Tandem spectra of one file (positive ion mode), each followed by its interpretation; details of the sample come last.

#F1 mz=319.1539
319.1536, 100 C18H23O5+ precursor;
301.1428, 12;
273.1486, 11;
259.1333, 7 C16H19O3+;
255.1379, 6;
273.1124, 5 C16H17O4+;
301.1049, 5;
213.1275, 4 C15H17O+;
245.1542, 4 C16H21O2+;
231.1379, 4;
259.0972, 4 C15H15O4+;
227.1431, 3 C16H19O+;
283.1337, 3 C18H19O3+;
231.1020, 3 C14H15O3+
Which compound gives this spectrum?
C18H23O5+; most likely C18H22O5 as [M+H]+. No structure assigned. Retention 495 s.

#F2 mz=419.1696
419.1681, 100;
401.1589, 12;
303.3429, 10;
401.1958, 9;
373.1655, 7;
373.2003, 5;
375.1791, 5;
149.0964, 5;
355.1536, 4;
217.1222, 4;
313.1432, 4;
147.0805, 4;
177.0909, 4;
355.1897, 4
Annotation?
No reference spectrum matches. Formula: undetermined. Neutral losses: CH2O2 to 373.1655. Small ions: 149.0964 C10H13O+. Retention 489 s.

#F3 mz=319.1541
319.1537, 100 C18H23O5+ precursor;
301.1434, 14;
273.1487, 12 C17H21O3+;
259.1333, 7 C16H19O3+;
255.1384, 5 C17H19O2+;
273.1131, 5 C16H17O4+;
301.1791, 5;
213.1276, 4 C15H17O+;
301.1071, 4;
231.1020, 4 C14H15O3+;
227.1430, 4 C16H19O+;
245.1536, 3;
255.1012, 3;
291.1389, 3
Identity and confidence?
C18H23O5+; most likely C18H22O5 as [M+H]+. No structure assigned. Retention 502 s.

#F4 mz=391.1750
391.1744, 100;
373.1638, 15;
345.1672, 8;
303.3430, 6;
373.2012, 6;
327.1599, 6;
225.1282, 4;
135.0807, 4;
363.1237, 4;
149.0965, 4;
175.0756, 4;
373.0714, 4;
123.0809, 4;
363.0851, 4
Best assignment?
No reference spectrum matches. Formula: undetermined. Neutral losses: CH2O2 + H2O to 327.1599. Small ions: 149.0965 C10H13O+, 135.0807 C9H11O+, 123.0809 C8H11O+. Retention 503 s.

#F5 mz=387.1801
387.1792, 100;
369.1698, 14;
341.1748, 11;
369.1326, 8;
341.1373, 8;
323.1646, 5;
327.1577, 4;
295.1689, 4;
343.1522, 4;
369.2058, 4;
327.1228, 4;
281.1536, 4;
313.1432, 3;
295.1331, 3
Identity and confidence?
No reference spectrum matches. Formula: undetermined. Neutral losses: CH2O2 + H2O to 323.1646. Retention 503 s.

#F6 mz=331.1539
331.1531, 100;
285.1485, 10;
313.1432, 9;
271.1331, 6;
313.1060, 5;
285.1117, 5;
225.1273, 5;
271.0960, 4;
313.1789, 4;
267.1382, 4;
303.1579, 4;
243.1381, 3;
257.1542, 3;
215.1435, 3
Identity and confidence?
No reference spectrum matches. Formula: undetermined. Neutral losses: CH2O2 to 285.1485, C2H4O2 to 271.1331, CH2O2 + H2O to 267.1382, C2H2O3 to 257.1542. Retention 498 s.

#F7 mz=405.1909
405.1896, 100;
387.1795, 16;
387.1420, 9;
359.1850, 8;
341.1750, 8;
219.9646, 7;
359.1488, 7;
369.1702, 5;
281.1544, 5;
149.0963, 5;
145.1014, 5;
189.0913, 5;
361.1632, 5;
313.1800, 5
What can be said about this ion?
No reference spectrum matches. Formula: undetermined. Neutral losses: 2 H2O to 369.1702. Small ions: 145.1014 C11H13+. Retention 504 s.

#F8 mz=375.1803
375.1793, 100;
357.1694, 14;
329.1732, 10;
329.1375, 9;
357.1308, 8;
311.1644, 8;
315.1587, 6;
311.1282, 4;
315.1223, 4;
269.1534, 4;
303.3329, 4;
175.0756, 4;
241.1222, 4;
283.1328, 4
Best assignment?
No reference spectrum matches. Formula: undetermined. Neutral losses: CH2O2 + H2O to 311.1644. Retention 502 s.

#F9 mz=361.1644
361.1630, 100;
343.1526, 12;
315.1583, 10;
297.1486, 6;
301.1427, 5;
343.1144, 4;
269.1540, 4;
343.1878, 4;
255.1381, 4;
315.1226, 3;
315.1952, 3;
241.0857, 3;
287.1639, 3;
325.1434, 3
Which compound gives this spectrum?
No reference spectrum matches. Formula: undetermined. Neutral losses: CH2O2 + H2O to 297.1486. Retention 506 s.

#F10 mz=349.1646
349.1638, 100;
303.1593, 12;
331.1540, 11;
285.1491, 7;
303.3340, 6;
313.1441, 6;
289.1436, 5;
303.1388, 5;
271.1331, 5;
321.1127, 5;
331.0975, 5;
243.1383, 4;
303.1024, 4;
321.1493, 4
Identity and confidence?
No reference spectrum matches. Formula: undetermined. Neutral losses: 2 H2O to 313.1441, CH2O2 to 303.1593, C2H4O2 to 289.1436, CH2O2 + H2O to 285.1491. Retention 507 s.

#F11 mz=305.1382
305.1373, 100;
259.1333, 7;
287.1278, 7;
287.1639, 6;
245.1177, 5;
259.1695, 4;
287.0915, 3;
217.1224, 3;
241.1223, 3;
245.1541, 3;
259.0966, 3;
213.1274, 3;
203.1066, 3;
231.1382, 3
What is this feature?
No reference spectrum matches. Formula: undetermined. Neutral losses: H2O to 287.1278, CH2O2 to 259.1333, C2H4O2 to 245.1177, CH2O2 + H2O to 241.1223. Retention 504 s.

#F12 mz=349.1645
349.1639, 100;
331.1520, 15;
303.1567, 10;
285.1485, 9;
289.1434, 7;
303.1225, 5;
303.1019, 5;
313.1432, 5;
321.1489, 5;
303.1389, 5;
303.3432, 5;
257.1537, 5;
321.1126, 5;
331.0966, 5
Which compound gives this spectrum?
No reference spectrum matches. Formula: undetermined. Neutral losses: CH2O2 + H2O to 285.1485. Retention 494 s.

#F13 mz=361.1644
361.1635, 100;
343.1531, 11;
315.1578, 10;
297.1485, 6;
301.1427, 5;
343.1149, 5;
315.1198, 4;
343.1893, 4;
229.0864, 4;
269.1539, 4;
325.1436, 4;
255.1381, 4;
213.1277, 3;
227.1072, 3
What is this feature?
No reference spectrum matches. Formula: undetermined. Neutral losses: 2 H2O to 325.1436, CH2O2 + H2O to 297.1485. Retention 492 s.

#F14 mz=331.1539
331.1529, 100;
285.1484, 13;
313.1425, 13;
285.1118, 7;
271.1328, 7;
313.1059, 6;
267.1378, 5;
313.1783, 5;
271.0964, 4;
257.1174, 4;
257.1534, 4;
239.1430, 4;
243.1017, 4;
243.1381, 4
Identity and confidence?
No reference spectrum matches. Formula: undetermined. Neutral losses: C2H4O2 to 271.1328, C2H2O3 to 257.1534. Retention 491 s.

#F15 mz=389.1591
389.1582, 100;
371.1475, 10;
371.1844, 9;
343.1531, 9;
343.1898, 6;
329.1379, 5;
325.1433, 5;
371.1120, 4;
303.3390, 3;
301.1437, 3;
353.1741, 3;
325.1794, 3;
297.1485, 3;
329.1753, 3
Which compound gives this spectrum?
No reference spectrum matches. Formula: undetermined. Neutral losses: CH2O2 + H2O to 325.1433. Retention 490 s.

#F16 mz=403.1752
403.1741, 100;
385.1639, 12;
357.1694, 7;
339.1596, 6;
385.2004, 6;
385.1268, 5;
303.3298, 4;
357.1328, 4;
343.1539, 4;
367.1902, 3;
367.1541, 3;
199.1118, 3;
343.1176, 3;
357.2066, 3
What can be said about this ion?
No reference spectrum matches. Formula: undetermined. Neutral losses: CH2O2 + H2O to 339.1596. Retention 505 s.

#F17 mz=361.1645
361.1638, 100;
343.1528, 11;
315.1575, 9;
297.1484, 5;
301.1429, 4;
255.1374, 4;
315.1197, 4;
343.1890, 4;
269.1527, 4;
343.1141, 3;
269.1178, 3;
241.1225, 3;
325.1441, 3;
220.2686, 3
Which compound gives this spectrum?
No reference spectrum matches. Formula: undetermined. Neutral losses: 2 H2O to 325.1441. Retention 499 s.

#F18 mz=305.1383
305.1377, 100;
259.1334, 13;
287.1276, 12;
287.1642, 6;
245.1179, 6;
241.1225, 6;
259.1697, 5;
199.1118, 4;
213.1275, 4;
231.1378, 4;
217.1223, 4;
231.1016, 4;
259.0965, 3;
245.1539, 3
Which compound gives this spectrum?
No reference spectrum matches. Formula: undetermined. Neutral losses: CH2O2 to 259.1334, C2H4O2 to 245.1179, CH2O2 + H2O to 241.1225, C2H2O3 to 231.1378. Retention 497 s.

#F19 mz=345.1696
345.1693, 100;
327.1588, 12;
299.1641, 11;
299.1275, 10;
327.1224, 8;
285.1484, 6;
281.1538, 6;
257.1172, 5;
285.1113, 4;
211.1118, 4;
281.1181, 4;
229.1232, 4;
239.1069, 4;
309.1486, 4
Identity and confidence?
C20H25O5+; most likely C20H24O5 as [M+H]+. No structure assigned. Retention 497 s.

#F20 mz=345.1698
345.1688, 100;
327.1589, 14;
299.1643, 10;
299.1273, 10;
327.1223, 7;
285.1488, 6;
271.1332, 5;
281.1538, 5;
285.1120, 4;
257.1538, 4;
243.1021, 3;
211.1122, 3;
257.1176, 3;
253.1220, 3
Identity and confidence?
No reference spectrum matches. Formula: undetermined. Neutral losses: C2H4O2 to 285.1488, CH2O2 + H2O to 281.1538. Retention 504 s.

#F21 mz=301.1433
301.1432, 100 C18H21O4+ precursor;
255.1380, 14;
283.1330, 12 C18H19O3+;
241.1223, 10 C16H17O2+;
255.1017, 6 C16H15O3+;
213.1276, 6 C15H17O+;
283.1696, 6;
273.1486, 6;
283.0960, 5;
227.1432, 5 C16H19O+;
199.1118, 5 C14H15O+;
241.0858, 5;
237.1276, 4 C17H17O+;
259.1331, 4 C16H19O3+
Best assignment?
Ion formula C18H21O4+; adduct and structure open. Retention 501 s.

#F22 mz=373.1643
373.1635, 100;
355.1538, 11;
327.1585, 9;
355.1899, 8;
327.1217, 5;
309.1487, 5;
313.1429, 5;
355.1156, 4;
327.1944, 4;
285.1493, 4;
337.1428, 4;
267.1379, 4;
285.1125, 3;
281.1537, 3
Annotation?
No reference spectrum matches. Formula: undetermined. Neutral losses: CH2O2 + H2O to 309.1487. Retention 503 s.

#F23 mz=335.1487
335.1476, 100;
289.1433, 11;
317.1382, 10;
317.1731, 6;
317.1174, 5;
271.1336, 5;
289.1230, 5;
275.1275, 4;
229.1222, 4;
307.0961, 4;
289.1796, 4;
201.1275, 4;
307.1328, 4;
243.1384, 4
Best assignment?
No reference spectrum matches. Formula: undetermined. Neutral losses: CH2O2 to 289.1433, CH2O2 + H2O to 271.1336. Retention 497 s.

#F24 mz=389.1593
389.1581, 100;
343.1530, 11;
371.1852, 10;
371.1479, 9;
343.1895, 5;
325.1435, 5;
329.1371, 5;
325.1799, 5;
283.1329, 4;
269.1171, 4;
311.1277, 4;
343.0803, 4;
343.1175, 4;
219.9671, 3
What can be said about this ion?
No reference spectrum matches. Formula: undetermined. Neutral losses: CH2O2 + H2O to 325.1435. Retention 496 s.

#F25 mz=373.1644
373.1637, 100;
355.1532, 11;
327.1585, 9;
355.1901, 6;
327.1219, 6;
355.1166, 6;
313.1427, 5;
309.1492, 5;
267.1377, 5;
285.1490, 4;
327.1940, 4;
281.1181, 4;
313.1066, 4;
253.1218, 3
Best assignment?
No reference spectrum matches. Formula: undetermined. Neutral losses: CH2O2 + H2O to 309.1492. Retention 496 s.

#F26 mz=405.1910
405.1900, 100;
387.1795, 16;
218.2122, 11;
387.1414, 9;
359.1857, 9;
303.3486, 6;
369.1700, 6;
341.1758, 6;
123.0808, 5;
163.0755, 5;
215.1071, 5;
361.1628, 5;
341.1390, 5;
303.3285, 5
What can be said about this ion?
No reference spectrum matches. Formula: undetermined. Neutral losses: CH2O2 + H2O to 341.1758. Small ions: 123.0808 C8H11O+. Retention 493 s.

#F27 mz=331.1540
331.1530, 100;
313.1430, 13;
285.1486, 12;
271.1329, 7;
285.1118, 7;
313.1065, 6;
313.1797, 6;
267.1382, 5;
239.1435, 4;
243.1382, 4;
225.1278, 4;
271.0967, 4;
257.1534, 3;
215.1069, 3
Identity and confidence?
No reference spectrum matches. Formula: undetermined. Neutral losses: CH2O2 to 285.1486, C2H4O2 to 271.1329, CH2O2 + H2O to 267.1382. Retention 504 s.

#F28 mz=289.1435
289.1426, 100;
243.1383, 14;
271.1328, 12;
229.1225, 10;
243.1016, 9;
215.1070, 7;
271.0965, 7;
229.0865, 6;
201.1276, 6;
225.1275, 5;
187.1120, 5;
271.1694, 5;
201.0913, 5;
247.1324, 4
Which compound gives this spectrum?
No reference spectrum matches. Formula: undetermined. Neutral losses: CH2O2 to 243.1383, C2H6O to 243.1016, C2H4O2 to 229.1225, CH2O2 + H2O to 225.1275. Retention 507 s.

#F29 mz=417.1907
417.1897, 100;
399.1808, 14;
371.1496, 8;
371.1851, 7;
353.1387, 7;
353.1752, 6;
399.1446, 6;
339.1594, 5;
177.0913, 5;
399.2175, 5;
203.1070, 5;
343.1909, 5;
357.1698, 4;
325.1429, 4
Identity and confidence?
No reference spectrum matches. Formula: undetermined. Neutral losses: H2O to 399.1808, C2H6O to 371.1496, CH2O2 + H2O to 353.1752, C2H2O3 to 343.1909. Retention 505 s.

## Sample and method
Mass spectrometer: Orbitrap QExactive HF
Preparation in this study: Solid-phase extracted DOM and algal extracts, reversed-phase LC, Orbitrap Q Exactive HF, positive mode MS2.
Run type: standard
Material: Suwannee River NOM reference standard
Project: DOM Interlab-LCMS 2021 - lab15
Keywords: DOM, Interlab Study
Repository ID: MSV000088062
